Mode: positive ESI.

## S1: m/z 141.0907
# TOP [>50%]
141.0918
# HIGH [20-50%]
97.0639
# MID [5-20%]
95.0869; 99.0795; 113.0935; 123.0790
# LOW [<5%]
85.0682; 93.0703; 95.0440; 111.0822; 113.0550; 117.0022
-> Ion formula C8H13O2+; adduct and structure open. A better scan would help confirm this. RT = 1.7 min

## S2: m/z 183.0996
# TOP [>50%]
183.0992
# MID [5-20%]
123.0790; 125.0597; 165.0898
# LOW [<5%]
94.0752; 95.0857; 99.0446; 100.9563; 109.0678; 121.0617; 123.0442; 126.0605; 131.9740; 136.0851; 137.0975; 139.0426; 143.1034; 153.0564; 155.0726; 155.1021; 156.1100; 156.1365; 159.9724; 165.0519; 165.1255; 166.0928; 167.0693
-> Ion formula probably C6H11N6O+. A better scan would help confirm this. RT = 1.6 min

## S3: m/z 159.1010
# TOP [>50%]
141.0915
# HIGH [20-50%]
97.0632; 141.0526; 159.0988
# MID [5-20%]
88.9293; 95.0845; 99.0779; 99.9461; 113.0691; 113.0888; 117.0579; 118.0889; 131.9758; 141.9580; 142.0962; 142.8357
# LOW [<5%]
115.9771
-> Ion formula C8H15O3+; adduct and structure open. A better scan would help confirm this. RT = 1.6 min

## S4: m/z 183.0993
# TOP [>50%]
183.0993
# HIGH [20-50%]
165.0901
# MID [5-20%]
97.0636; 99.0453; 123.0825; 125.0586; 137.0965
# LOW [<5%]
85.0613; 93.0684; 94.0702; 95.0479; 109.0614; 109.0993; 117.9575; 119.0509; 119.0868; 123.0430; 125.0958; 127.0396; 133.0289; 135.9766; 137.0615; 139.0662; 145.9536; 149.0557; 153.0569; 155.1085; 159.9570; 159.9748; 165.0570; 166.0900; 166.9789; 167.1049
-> Ion formula probably C6H11N6O+. RT = 1.6 min

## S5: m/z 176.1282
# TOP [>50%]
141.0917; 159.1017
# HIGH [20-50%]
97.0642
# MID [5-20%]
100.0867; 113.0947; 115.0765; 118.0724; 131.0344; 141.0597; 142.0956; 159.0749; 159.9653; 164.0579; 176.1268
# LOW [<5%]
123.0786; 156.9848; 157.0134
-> Likely formula C8H14O3 ([M+NH4]+, ion C8H18NO3+). A better scan would help confirm this. Estimated probability 0.81. RT = 1.6 min.
Peaks:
- 97.0642 C6H9O+ loss of C2H9NO2
- 141.0917 C8H13O2+ loss of H2O + NH3
- 159.1017 C8H15O3+ loss of NH3
- 176.1268 C8H18NO3+ (precursor)

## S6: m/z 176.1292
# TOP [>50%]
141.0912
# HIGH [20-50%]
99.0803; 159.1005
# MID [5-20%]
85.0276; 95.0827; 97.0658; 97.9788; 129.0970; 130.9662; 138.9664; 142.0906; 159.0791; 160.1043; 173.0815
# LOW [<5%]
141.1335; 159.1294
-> Likely formula C8H14O3 ([M+NH4]+, ion C8H18NO3+). A better scan would help confirm this. Estimated probability 0.77. RT = 1.7 min.
Peaks:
- 85.0276 C4H5O2+ loss of C4H13NO
- 97.0658 C6H9O+ loss of C2H9NO2
- 99.0803 C6H11O+ loss of C2H7NO2
- 141.0912 C8H13O2+ loss of H2O + NH3
- 159.1005 C8H15O3+ loss of NH3

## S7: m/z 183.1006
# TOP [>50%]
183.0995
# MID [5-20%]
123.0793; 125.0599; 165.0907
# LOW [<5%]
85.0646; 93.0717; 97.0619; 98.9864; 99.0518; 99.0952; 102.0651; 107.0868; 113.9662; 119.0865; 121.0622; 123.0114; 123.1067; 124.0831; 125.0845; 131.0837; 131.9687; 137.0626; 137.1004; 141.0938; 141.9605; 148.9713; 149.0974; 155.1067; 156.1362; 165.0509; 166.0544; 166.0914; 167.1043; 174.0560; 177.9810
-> Ranked ion formulas (unconfirmed): C10H15O3+, score 0.67. The first would be C10H14O3 as [M+H]+. If C10H15O3+: peaks explained: 165.0907 C10H13O2+, 155.1067 C9H15O2+, 125.0599 C7H9O2+, 123.0793 C8H11O+, 119.0865 C9H11+, 85.0646 C5H9O+. Neutral losses: H2O to 165.0907, CO to 155.1067, C2H4O2 to 123.0793. RT = 1.6 min

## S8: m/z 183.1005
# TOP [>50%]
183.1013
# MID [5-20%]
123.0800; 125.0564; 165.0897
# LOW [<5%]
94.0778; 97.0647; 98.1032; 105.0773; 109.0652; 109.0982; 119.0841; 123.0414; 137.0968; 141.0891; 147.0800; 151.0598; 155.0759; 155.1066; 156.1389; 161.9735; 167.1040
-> Ion formula C10H15O3+; adduct and structure open. A better scan would help confirm this. Estimated probability 0.93. RT = 1.7 min.
Peaks:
- 97.0647 C6H9O+ loss of C4H6O2
- 109.0652 C7H9O+ loss of C3H6O2
- 123.0800 C8H11O+ loss of C2H4O2
- 137.0968 C9H13O+ loss of CH2O2
- 147.0800 C10H11O+ loss of 2 H2O
- 155.1066 C9H15O2+ loss of CO
- 165.0897 C10H13O2+ loss of H2O
- 183.1013 C10H15O3+ (precursor)

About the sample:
Species named by the depositors: Homo sapiens
Acquired on: maXis
Preparation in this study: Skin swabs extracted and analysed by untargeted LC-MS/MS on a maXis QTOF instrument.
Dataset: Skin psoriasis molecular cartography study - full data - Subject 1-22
